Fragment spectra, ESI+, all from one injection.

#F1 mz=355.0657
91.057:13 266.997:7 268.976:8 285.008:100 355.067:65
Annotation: Likely siloxane background ion. Retention time: 0.1 min.

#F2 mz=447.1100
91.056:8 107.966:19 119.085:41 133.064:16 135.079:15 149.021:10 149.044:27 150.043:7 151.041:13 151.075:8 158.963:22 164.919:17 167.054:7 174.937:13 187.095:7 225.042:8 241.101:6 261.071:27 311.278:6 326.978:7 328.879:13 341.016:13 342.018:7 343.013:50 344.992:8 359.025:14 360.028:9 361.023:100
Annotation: Fragments with one fitting formula: 151.075 C9H11O2+, 135.079 C9H11O+, 119.085 C9H11+. No confident formula. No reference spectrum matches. Retention time: 0.1 min.

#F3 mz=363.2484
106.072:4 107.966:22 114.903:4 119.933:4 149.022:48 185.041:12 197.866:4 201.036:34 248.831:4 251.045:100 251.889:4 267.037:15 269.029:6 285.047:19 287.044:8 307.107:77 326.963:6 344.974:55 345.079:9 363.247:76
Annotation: Ion formula probably C22H35O4+. Retention time: 0.2 min.

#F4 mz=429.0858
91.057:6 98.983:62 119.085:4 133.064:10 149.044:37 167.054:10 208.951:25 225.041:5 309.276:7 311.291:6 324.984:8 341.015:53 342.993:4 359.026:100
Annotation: Likely siloxane background ion. Retention time: 0.3 min.

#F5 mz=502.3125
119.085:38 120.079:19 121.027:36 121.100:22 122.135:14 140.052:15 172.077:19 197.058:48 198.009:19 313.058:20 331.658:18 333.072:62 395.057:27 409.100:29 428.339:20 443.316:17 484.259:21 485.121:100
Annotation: Ion formula probably C29H44NO6+. This scan alone may not settle the call. Retention time: 0.4 min.

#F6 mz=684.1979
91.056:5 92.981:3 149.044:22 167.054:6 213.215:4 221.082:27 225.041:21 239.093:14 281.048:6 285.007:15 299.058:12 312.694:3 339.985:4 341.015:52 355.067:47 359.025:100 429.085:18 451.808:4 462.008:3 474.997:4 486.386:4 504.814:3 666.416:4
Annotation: Likely siloxane background ion. Retention time: 0.4 min.

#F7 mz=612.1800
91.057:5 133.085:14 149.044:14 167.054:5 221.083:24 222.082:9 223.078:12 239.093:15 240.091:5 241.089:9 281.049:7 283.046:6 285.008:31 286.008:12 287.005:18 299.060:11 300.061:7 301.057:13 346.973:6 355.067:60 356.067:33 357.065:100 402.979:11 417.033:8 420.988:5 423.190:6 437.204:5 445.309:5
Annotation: Fragments with one fitting formula: 149.044 C5H9O5+, 133.085 C6H13O3+. No confident formula. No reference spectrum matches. Retention time: 0.6 min.

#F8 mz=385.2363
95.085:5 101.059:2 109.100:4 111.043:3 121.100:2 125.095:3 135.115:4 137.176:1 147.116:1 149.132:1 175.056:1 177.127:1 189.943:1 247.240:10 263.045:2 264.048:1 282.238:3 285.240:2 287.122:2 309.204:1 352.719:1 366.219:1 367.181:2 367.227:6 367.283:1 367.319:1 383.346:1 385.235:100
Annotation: Mass differences fit H2O to 367.227. Fragments with one fitting formula: 149.132 C11H17+, 147.116 C11H15+, 135.115 C10H15+, 125.095 C8H13O+, 121.100 C9H13+, 111.043 C6H7O2+, 109.100 C8H13+, 101.059 C5H9O2+, 95.085 C7H11+. Candidate ion formulas, none certain: C21H37O4S+ (score 0.10, explains 75%). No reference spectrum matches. Retention time: 0.6 min.

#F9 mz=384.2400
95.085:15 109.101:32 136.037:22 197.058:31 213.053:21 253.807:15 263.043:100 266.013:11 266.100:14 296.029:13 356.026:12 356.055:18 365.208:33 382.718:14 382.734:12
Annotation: Fragments with one fitting formula: 109.101 C8H13+, 95.085 C7H11+. No confident formula. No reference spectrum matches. Retention time: 0.7 min.

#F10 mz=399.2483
98.013:3 98.983:11[H4O4P+] 101.095:20[C6H13O+] 109.100:4[C8H13+] 119.085:58[C9H11+] 120.089:4 124.130:4 124.999:4[C2H6O4P+] 143.009:20[C2H8O5P+] 199.072:100[C6H16O5P+] 213.053:17 282.979:4 295.145:6 296.293:9 299.160:20[C12H28O6P+] 353.318:5 372.049:5 381.117:4
Annotation: [M+H]+ of C18H39O7P; best candidate, uncertain: Tri(butoxyethyl)phosphate, CCCCOCCOP(=O)(OCCOCCCC)OCCOCCCC. Likely class: Organic phosphoric acids and derivatives. Retention time: 0.9 min.
Candidates for C18H39O7P [M+H]+, with the chance of each: 0.61 Tri(butoxyethyl)phosphate, CCCCOCCOP(=O)(OCCOCCCC)OCCOCCCC | 0.05 tris[1-(2-methylpropoxy)ethyl] phosphate, CC(C)COC(C)OP(=O)(OC(C)OCC(C)C)OC(C)OCC(C)C | 0.03 tris[2-(2-methylpropoxy)ethyl] phosphate, CC(C)COCCOP(=O)(OCCOCC(C)C)OCCOCC(C)C | 0.31 not listed

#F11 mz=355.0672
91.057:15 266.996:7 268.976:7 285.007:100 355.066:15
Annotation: Likely siloxane background ion. Retention time: 1.2 min.

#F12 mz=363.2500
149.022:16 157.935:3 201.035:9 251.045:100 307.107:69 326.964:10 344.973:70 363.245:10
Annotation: Ion formula probably C22H35O4+. Some main peaks are unassigned, so the spectrum may be mixed. Retention time: 1.2 min.

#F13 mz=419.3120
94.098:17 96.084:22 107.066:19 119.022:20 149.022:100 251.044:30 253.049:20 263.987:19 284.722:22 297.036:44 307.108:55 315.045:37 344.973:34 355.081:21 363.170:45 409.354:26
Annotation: C26H43O4+; most likely C26H42O4 as [M+H]+. No structure assigned. Retention time: 1.2 min.

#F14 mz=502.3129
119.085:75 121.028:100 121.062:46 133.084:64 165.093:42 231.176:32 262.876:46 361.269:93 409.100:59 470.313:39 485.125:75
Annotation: Ion formula probably C29H44NO6+. This scan alone may not settle the call. Retention time: 1.5 min.

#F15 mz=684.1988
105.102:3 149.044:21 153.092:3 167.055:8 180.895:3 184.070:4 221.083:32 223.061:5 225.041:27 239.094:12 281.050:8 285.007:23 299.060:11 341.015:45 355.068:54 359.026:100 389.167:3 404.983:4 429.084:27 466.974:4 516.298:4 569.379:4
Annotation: Likely siloxane background ion. Retention time: 1.6 min.

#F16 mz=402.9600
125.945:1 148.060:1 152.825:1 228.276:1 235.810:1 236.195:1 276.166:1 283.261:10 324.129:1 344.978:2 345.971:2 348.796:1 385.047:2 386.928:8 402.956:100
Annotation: Likely inorganic or metal-containing ion. Retention time: 1.7 min.

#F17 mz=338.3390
95.085:40[C7H11+] 97.064:9[C6H9O+] 97.101:43[C7H13+] 100.075:19[C5H10NO+] 107.084:11[C8H11+] 109.100:25[C8H13+] 111.079:14[C7H11O+] 111.116:29[C8H15+] 114.090:25[C6H12NO+] 121.100:23[C9H13+] 123.116:20[C9H15+] 125.095:16[C8H13O+] 125.131:12[C9H17+] 128.106:19[C7H14NO+] 135.116:28[C10H15+] 139.111:20[C9H15O+] 142.121:13[C8H16NO+] 149.131:31[C11H17+] 156.137:9[C9H18NO+] 163.147:21[C12H19+] 177.162:16[C13H21+] 191.178:13 198.184:9[C12H24NO+] 301.996:12 303.302:66[C22H39+ (H2O + NH3 lost)] 320.163:11 321.313:41[C22H41O+ (NH3 lost)] 338.339:100[C22H44NO+ (precursor)]
Annotation: Probably FA 22:1 amide, C22H43NO, as [M+H]+. Retention time: 1.9 min.

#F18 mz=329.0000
95.085:4[C7H11+] 96.995:13[CH5O3S+] 97.101:5[C7H13+] 98.984:100[C2H4KO2+] 135.047:3 149.062:10[C6H13O2S+] 161.062:3 174.991:13 175.077:3 176.988:5 268.977:6 269.977:3 310.038:7 311.037:3 311.237:4
Annotation: Tentatively sultiame, NS(=O)(=O)c1ccc(N2CCCCS2(=O)=O)cc1 or a related isomer (C10H14N2O4S2, [M+K]+). Retention time: 2.0 min.
Candidates for C10H14N2O4S2 [M+K]+, with the chance of each: 0.43 sultiame, NS(=O)(=O)c1ccc(N2CCCCS2(=O)=O)cc1 | 0.57 not listed

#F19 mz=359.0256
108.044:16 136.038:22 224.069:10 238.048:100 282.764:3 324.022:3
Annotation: Fragments with one fitting formula: 108.044 C6H6NO+. Candidate ion formulas, none certain: C14H16ClN2O3S2+ (score 0.17, explains 72%). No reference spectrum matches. Retention time: 2.1 min.

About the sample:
Species: Homo sapiens
MS platform: LTQ Orbitrap Velos
Preparation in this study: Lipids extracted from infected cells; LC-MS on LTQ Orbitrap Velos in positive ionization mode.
Study design: Lipidomics of human 2B4 cells mock-infected or infected with icSARS-CoV or the icSARS-CoV delta ORF6 mutant at MOI 5. Cells were harvested over a time course from 0 to 72 h post-infection, with replicates per group.
Dose: MOI 5
Strain: 2B4
Method: lipidomics, positive ionization, LTQ Orbitrap Velos
Time: 0 h post-infection
Material: cells
Treatment: icSARS-CoV delta ORF6 mutant infection
Data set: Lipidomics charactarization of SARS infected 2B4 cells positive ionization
